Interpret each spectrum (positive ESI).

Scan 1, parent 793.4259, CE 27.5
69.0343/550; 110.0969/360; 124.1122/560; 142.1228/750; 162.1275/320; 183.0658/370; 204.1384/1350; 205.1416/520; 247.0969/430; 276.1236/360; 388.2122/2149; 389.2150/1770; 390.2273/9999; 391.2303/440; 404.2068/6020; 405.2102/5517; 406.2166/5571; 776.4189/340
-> Fragments with one fitting formula: 142.1228 C8H16NO+, 124.1122 C8H14N+. Formula: undetermined. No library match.

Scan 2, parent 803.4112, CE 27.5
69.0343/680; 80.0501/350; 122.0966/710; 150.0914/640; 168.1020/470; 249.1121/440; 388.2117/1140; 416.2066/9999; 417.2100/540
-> Fragments with one fitting formula: 150.0914 C9H12NO+, 122.0966 C8H12N+. Formula: undetermined. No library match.

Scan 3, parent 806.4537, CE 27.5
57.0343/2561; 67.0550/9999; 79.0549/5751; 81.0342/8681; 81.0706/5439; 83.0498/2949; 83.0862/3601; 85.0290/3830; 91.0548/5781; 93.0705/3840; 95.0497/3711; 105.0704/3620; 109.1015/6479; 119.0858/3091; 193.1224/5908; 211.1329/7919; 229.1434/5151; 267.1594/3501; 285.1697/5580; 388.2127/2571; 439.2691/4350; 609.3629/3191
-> Best ion formula, uncertain: C39H68NO16+. (p = 0.77).
Fragment ions: 57.0343: C3H5O+; 67.0550: C5H7+; 79.0549: C6H7+; 81.0342: C5H5O+; 81.0706: C6H9+; 83.0498: C5H7O+; 83.0862: C6H11+; 85.0290: C4H5O2+; 91.0548: C7H7+; 93.0705: C7H9+; 95.0497: C6H7O+; 105.0704: C8H9+; 109.1015: C8H13+; 119.0858: C9H11+; 193.1224: C12H17O2+; 211.1329: C12H19O3+; 229.1434: C12H21O4+; 267.1594: C15H23O4+; 285.1697: C15H25O5+; 388.2127: C22H30NO5+; 439.2691: C24H39O7+; 609.3629: C33H53O10+

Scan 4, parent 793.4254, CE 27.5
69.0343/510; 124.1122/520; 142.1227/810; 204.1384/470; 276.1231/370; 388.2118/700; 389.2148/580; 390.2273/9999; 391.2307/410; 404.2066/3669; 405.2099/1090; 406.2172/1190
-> Fragments with one fitting formula: 142.1227 C8H16NO+, 124.1122 C8H14N+. Formula: undetermined. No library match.

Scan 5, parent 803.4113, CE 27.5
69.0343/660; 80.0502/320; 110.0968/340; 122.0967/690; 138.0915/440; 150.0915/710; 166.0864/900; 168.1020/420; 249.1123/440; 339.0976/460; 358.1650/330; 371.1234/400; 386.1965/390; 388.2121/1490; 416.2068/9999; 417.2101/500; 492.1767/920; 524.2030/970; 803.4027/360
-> Fragments with one fitting formula: 166.0864 C9H12NO2+, 150.0915 C9H12NO+, 122.0967 C8H12N+. Formula: undetermined. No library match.

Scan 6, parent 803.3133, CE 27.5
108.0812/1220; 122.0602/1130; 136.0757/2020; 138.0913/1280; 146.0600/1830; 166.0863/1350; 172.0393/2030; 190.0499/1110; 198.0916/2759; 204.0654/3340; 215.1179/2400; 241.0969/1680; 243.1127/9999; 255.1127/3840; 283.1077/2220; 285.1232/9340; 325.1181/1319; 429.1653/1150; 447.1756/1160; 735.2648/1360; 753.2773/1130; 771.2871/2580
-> Best ion formula, uncertain: C41H47N4O13+. (p = 0.59).
Fragment ions: 108.0812: C7H10N+; 122.0602: C7H8NO+; 136.0757: C8H10NO+; 138.0913: C8H12NO+; 146.0600: C9H8NO+; 166.0863: C9H12NO2+; 172.0393: C10H6NO2+; 190.0499: C10H8NO3+; 198.0916: C13H12NO+; 204.0654: C11H10NO3+; 215.1179: C13H15N2O+; 241.0969: C14H13N2O2+; 243.1127: C14H15N2O2+; 255.1127: C15H15N2O2+; 283.1077: C16H15N2O3+; 285.1232: C16H17N2O3+; 325.1181: C18H17N2O4+; 447.1756: C22H27N2O8+; 735.2648: C40H39N4O10+ (loss of CH8O3); 753.2773: C40H41N4O11+ (loss of CH6O2); 771.2871: C40H43N4O12+ (loss of CH4O)

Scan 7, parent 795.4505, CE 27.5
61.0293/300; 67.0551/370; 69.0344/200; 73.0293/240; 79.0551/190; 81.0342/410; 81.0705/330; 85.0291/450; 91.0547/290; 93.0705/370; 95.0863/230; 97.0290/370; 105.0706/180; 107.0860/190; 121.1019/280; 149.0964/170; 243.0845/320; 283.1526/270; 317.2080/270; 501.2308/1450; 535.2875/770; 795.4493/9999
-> Best ion formula, uncertain: C40H68NaO14+. (p = 0.59).
Fragment ions: 61.0293: C2H5O2+; 67.0551: C5H7+; 69.0344: C4H5O+; 73.0293: C3H5O2+; 79.0551: C6H7+; 81.0342: C5H5O+; 81.0705: C6H9+; 85.0291: C4H5O2+; 91.0547: C7H7+; 93.0705: C7H9+; 95.0863: C7H11+; 97.0290: C5H5O2+; 105.0706: C8H9+; 107.0860: C8H11+; 121.1019: C9H13+; 149.0964: C10H13O+; 243.0845: C9H16NaO6+; 283.1526: C13H24NaO5+; 317.2080: C18H30NaO3+; 501.2308: C22H38NaO11+; 535.2875: C27H44NaO9+; 795.4493: C40H68NaO14+ precursor

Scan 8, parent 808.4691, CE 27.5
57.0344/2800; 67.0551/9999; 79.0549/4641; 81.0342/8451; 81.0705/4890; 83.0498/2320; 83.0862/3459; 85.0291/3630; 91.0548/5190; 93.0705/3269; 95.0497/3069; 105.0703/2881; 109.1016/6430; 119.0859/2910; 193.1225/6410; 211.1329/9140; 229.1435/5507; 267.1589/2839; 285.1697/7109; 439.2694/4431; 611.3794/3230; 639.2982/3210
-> Best ion formula, uncertain: C39H70NO16+. (p = 0.56).
Fragment ions: 57.0344: C3H5O+; 67.0551: C5H7+; 79.0549: C6H7+; 81.0342: C5H5O+; 81.0705: C6H9+; 83.0498: C5H7O+; 83.0862: C6H11+; 85.0291: C4H5O2+; 91.0548: C7H7+; 93.0705: C7H9+; 95.0497: C6H7O+; 105.0703: C8H9+; 109.1016: C8H13+; 119.0859: C9H11+; 193.1225: C12H17O2+; 211.1329: C12H19O3+; 229.1435: C12H21O4+; 267.1589: C15H23O4+; 285.1697: C15H25O5+; 439.2694: C24H39O7+; 611.3794: C33H55O10+

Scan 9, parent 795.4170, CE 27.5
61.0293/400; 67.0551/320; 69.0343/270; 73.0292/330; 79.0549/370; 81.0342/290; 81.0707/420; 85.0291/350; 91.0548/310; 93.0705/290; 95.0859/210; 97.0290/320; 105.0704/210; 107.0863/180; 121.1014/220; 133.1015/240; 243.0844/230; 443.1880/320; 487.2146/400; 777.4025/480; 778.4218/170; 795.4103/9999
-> Fragments with one fitting formula: 133.1015 C10H13+, 121.1014 C9H13+, 105.0704 C8H9+, 97.0290 C5H5O2+, 95.0859 C7H11+, 93.0705 C7H9+, 91.0548 C7H7+, 85.0291 C4H5O2+. Often a marker: 91.0548 (benzyl or tropylium); isomers are possible. Formula: undetermined. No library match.

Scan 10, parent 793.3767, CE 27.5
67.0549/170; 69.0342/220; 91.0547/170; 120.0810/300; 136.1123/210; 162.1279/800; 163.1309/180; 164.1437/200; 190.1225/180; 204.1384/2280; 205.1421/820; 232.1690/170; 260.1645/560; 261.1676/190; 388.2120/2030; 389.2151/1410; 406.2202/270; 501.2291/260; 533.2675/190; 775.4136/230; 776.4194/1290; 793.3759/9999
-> Fragments with one fitting formula: 164.1437 C11H18N+, 162.1279 C11H16N+, 136.1123 C9H14N+, 120.0810 C8H10N+, 91.0547 C7H7+. Formula: undetermined. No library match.

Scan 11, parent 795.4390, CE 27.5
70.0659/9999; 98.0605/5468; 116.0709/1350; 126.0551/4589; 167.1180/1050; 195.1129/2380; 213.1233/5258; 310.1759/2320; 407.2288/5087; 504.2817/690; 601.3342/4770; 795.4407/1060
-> [M+H]+ of C40H58N8O9; a weak lead is O=C(O)C1CCCN1C(=O)C1CCCN1C(=O)C1CCCN1C(=O)C1CCCN1C(=O)C1CCCN1C(=O)C1CCCN1C(=O)C1CCCN1C(=O)C1CCCN1 or something close to it. Class: Carboxylic acids and derivatives. (p = 0.60).
Fragment ions: 70.0659: C4H8N+; 98.0605: C5H8NO+; 116.0709: C5H10NO2+; 126.0551: C6H8NO2+; 167.1180: C9H15N2O+; 195.1129: C10H15N2O2+; 213.1233: C10H17N2O3+; 310.1759: C15H24N3O4+; 504.2817: C25H38N5O6+; 601.3342: C30H45N6O7+; 795.4407: C40H59N8O9+ precursor
Structure candidates for C40H58N8O9 [M+H]+, most likely first: O=C(O)C1CCCN1C(=O)C1CCCN1C(=O)C1CCCN1C(=O)C1CCCN1C(=O)C1CCCN1C(=O)C1CCCN1C(=O)C1CCCN1C(=O)C1CCCN1, p=0.60; other, p=0.40

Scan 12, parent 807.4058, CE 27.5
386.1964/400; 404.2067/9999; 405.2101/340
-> Best ion formula, uncertain: C44H59N2O12+. (p = 0.80).
Fragment ions: 386.1964: C22H28NO5+; 404.2067: C22H30NO6+

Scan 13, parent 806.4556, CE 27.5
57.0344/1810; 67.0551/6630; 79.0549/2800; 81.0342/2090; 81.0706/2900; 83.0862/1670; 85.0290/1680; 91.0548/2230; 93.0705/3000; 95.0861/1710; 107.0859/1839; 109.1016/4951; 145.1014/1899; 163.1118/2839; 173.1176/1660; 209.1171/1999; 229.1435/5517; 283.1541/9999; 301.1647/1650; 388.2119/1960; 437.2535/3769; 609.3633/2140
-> Fragments with one fitting formula: 173.1176 C9H17O3+, 163.1118 C11H15O+, 145.1014 C11H13+, 109.1016 C8H13+, 107.0859 C8H11+, 95.0861 C7H11+, 93.0705 C7H9+, 91.0548 C7H7+, 85.0290 C4H5O2+. Often a marker: 91.0548 (benzyl or tropylium); isomers are possible. Formula: undetermined. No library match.

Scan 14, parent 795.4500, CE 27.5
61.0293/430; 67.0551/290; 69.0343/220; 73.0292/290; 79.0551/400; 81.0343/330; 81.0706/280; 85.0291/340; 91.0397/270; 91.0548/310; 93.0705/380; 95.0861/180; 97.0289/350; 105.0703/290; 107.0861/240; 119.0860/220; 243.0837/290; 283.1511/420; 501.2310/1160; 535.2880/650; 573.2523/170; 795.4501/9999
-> Best ion formula, uncertain: C40H68NaO14+. (p = 0.59).
Fragment ions: 61.0293: C2H5O2+; 67.0551: C5H7+; 69.0343: C4H5O+; 73.0292: C3H5O2+; 79.0551: C6H7+; 81.0343: C5H5O+; 81.0706: C6H9+; 85.0291: C4H5O2+; 91.0397: C3H7O3+; 91.0548: C7H7+; 93.0705: C7H9+; 95.0861: C7H11+; 97.0289: C5H5O2+; 105.0703: C8H9+; 107.0861: C8H11+; 119.0860: C9H11+; 243.0837: C9H16NaO6+; 283.1511: C13H24NaO5+; 501.2310: C22H38NaO11+; 535.2880: C27H44NaO9+; 573.2523: C25H42NaO13+; 795.4501: C40H68NaO14+ precursor

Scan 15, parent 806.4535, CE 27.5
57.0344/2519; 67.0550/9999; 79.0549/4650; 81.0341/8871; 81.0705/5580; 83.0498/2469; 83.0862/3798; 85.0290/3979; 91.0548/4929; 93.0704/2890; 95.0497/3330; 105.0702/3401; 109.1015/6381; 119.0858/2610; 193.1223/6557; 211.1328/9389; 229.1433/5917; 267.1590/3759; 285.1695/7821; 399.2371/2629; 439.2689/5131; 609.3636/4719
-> Best ion formula, uncertain: C39H68NO16+. (p = 0.77).
Fragment ions: 57.0344: C3H5O+; 67.0550: C5H7+; 79.0549: C6H7+; 81.0341: C5H5O+; 81.0705: C6H9+; 83.0498: C5H7O+; 83.0862: C6H11+; 85.0290: C4H5O2+; 91.0548: C7H7+; 93.0704: C7H9+; 95.0497: C6H7O+; 105.0702: C8H9+; 109.1015: C8H13+; 119.0858: C9H11+; 193.1223: C12H17O2+; 211.1328: C12H19O3+; 229.1433: C12H21O4+; 267.1590: C15H23O4+; 285.1695: C15H25O5+; 399.2371: C21H35O7+; 439.2689: C24H39O7+; 609.3636: C33H53O10+

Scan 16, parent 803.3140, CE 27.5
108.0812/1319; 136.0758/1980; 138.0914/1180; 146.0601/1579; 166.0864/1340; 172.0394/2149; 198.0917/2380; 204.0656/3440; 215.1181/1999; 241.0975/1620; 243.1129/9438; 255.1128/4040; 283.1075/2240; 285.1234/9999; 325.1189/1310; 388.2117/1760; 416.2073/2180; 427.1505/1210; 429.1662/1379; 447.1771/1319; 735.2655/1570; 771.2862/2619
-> Best ion formula, uncertain: C41H47N4O13+. (p = 0.59).
Fragment ions: 108.0812: C7H10N+; 136.0758: C8H10NO+; 138.0914: C8H12NO+; 146.0601: C9H8NO+; 166.0864: C9H12NO2+; 172.0394: C10H6NO2+; 198.0917: C13H12NO+; 204.0656: C11H10NO3+; 215.1181: C13H15N2O+; 241.0975: C14H13N2O2+; 243.1129: C14H15N2O2+; 255.1128: C15H15N2O2+; 283.1075: C16H15N2O3+; 285.1234: C16H17N2O3+; 325.1189: C18H17N2O4+; 388.2117: C22H30NO5+; 416.2073: C23H30NO6+; 427.1505: C22H23N2O7+; 429.1662: C22H25N2O7+; 447.1771: C22H27N2O8+; 735.2655: C40H39N4O10+ (loss of CH8O3); 771.2862: C40H43N4O12+ (loss of CH4O)

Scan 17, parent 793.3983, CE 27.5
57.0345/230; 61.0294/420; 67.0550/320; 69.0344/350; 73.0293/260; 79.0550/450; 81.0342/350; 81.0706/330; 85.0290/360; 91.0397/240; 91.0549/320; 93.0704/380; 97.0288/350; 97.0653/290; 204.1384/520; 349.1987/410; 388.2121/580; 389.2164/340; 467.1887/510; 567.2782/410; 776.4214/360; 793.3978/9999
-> Fragments with one fitting formula: 97.0653 C6H9O+, 97.0288 C5H5O2+, 93.0704 C7H9+, 85.0290 C4H5O2+. Formula: undetermined. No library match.

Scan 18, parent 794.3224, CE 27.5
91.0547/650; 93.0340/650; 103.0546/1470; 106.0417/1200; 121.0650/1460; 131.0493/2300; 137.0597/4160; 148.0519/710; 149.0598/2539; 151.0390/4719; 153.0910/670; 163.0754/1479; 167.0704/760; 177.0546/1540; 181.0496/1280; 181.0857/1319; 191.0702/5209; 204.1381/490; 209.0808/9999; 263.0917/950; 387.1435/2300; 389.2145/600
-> [M+NH4]+ of C38H48O17; a weak lead is COc1cc(C(O)C(CO)Oc2c(OC)cc(C3OC(c4cc(OC)c(O)c(OC)c4)C4COCC34)cc2OC)ccc1OC1OC(CO)C(O)C(O)C1O or something close to it. Class: Lignan glycosides. (p = 0.52).
Fragment ions: 91.0547: C7H7+; 93.0340: C6H5O+; 103.0546: C8H7+; 106.0417: C7H6O+•; 121.0650: C8H9O+; 131.0493: C9H7O+; 137.0597: C8H9O2+; 149.0598: C9H9O2+; 151.0390: C8H7O3+; 153.0910: C9H13O2+; 163.0754: C10H11O2+; 167.0704: C9H11O3+; 177.0546: C10H9O3+; 181.0496: C9H9O4+; 181.0857: C10H13O3+; 191.0702: C11H11O3+; 204.1381: C13H18NO+; 209.0808: C11H13O4+; 263.0917: C14H15O5+; 387.1435: C21H23O7+

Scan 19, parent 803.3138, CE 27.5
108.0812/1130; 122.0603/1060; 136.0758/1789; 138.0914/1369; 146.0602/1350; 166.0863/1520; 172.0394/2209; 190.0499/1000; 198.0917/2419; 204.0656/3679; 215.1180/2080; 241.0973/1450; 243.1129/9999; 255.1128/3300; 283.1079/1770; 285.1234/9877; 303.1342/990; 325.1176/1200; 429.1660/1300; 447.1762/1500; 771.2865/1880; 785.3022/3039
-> Best ion formula, uncertain: C41H47N4O13+. (p = 0.59).
Fragment ions: 108.0812: C7H10N+; 122.0603: C7H8NO+; 136.0758: C8H10NO+; 138.0914: C8H12NO+; 146.0602: C9H8NO+; 166.0863: C9H12NO2+; 172.0394: C10H6NO2+; 190.0499: C10H8NO3+; 198.0917: C13H12NO+; 204.0656: C11H10NO3+; 215.1180: C13H15N2O+; 241.0973: C14H13N2O2+; 243.1129: C14H15N2O2+; 255.1128: C15H15N2O2+; 283.1079: C16H15N2O3+; 285.1234: C16H17N2O3+; 303.1342: C16H19N2O4+; 325.1176: C18H17N2O4+; 429.1660: C22H25N2O7+; 447.1762: C22H27N2O8+; 771.2865: C40H43N4O12+ (loss of CH4O); 785.3022: C41H45N4O12+ (loss of H2O)

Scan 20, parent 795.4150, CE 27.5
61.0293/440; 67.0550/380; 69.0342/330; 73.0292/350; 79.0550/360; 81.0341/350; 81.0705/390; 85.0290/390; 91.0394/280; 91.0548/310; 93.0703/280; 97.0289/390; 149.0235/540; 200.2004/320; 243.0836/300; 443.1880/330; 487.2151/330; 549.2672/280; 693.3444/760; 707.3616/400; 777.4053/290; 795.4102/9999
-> Neutral losses: H2O to 777.4053. Fragments with one fitting formula: 97.0289 C5H5O2+, 93.0703 C7H9+, 91.0548 C7H7+, 91.0394 C3H7O3+, 85.0290 C4H5O2+, 81.0705 C6H9+. Often a marker: 91.0548 (benzyl or tropylium); isomers are possible. Formula: undetermined. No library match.

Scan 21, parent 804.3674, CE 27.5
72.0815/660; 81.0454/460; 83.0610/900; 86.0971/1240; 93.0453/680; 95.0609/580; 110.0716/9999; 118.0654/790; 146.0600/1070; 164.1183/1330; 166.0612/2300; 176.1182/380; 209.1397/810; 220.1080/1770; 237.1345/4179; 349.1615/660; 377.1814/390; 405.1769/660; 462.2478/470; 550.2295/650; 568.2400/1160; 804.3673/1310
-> Best ion formula, uncertain: C39H50N9O10+. (p = 0.77).
Fragment ions: 72.0815: C4H10N+; 81.0454: C4H5N2+; 83.0610: C4H7N2+; 86.0971: C5H12N+; 93.0453: C5H5N2+; 95.0609: C5H7N2+; 110.0716: C5H8N3+; 118.0654: C8H8N+; 146.0600: C9H8NO+; 164.1183: C9H14N3+; 166.0612: C7H8N3O2+; 209.1397: C10H17N4O+; 220.1080: C11H14N3O2+; 237.1345: C11H17N4O2+; 804.3673: C39H50N9O10+ precursor

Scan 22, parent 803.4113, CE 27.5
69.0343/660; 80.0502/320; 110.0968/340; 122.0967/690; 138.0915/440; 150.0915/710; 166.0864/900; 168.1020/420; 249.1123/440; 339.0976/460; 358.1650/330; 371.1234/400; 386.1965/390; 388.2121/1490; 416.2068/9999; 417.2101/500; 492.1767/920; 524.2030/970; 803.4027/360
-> Fragments with one fitting formula: 166.0864 C9H12NO2+, 150.0915 C9H12NO+, 122.0967 C8H12N+. Formula: undetermined. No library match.

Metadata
Study organism: Stemona japonica
Mass spectrometer: Q Exactive
Dataset: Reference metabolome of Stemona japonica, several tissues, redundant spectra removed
